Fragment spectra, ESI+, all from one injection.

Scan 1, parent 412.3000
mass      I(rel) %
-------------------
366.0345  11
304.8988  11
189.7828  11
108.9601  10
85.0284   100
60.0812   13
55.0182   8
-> Fragments with one fitting formula: 85.0284 C4H5O2+, 60.0812 C3H10N+, 55.0182 C3H3O+. No confident formula. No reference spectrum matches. Retention time: 5.2 min.

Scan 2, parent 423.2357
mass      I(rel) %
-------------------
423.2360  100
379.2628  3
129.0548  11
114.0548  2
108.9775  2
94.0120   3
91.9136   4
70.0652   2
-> Fragments with one fitting formula: 129.0548 C6H9O3+, 114.0548 C5H8NO2+, 70.0652 C4H8N+. No confident formula. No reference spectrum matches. Retention time: 4.0 min.

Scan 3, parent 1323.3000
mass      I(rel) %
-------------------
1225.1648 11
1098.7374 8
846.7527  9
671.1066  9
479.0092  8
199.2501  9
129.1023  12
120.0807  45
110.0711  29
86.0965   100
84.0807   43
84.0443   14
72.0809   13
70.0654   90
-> Fragments with one fitting formula: 129.1023 C6H13N2O+, 120.0807 C8H10N+, 110.0711 C5H8N3+, 86.0965 C5H12N+, 84.0807 C5H10N+, 84.0443 C4H6NO+, 72.0809 C4H10N+, 70.0654 C4H8N+. No confident formula. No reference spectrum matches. Retention time: 4.5 min.

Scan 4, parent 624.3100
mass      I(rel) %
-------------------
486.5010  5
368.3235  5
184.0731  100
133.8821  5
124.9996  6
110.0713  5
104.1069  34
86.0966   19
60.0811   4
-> Best ion formula, uncertain: C28H51NO12P+. Estimated probability 0.67. Retention time: 3.5 min.
Fragment ions: 184.0731 C5H15NO4P+; 124.9996 C2H6O4P+; 104.1069 C5H14NO+; 86.0966 C5H12N+; 60.0811 C3H10N+

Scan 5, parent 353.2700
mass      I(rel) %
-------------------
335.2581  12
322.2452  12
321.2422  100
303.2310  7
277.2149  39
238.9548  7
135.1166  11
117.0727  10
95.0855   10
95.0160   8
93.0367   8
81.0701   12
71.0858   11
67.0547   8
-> Ion C21H37O4+, likely [M+H]+ of C21H36O4; structure open. Estimated probability 0.77. Retention time: 7.6 min.
Fragment ions: 335.2581 C21H35O3+ loss of H2O; 321.2422 C20H33O3+ loss of CH4O; 303.2310 C20H31O2+ loss of CH6O2; 277.2149 C18H29O2+ loss of C3H8O2; 135.1166 C10H15+; 95.0855 C7H11+; 81.0701 C6H9+; 71.0858 C5H11+; 67.0547 C5H7+
Ranked candidates for C21H36O4 [M+H]+: methyl 8-[5-(3-oxooct-1-enyl)oxolan-2-yl]octanoate, CCCCCC(=O)C=CC1CCC(CCCCCCCC(=O)OC)O1 (21%); CCCCCC(=O)CC=C1CCC(O)C1CCCCCCC(=O)OC (10%); something else (69%)

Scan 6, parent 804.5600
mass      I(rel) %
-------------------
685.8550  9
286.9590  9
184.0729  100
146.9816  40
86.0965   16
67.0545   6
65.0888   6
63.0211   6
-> Fragments with one fitting formula: 86.0965 C5H12N+, 67.0545 C5H7+. No confident formula. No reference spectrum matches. Retention time: 8.2 min.

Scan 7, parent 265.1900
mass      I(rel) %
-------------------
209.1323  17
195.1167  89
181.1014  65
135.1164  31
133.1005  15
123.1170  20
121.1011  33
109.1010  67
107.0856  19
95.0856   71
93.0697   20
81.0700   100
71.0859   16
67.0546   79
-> Fragments with one fitting formula: 135.1164 C10H15+, 133.1005 C10H13+, 123.1170 C9H15+, 121.1011 C9H13+, 109.1010 C8H13+, 107.0856 C8H11+, 95.0856 C7H11+, 93.0697 C7H9+, 81.0700 C6H9+, 71.0859 C5H11+, 67.0546 C5H7+. Formula candidates: C15H25N2O2+ 0.16. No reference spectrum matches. Retention time: 6.8 min.

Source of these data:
Organism: Mus musculus
Acquired on: Q Exactive
Run details: extract: methanol-water (1:1); method: C18 reverse phase, positive ESI, Q Exactive; sex: female; material: kidney
Data set: ABX 3D Mouse Plates 17-21
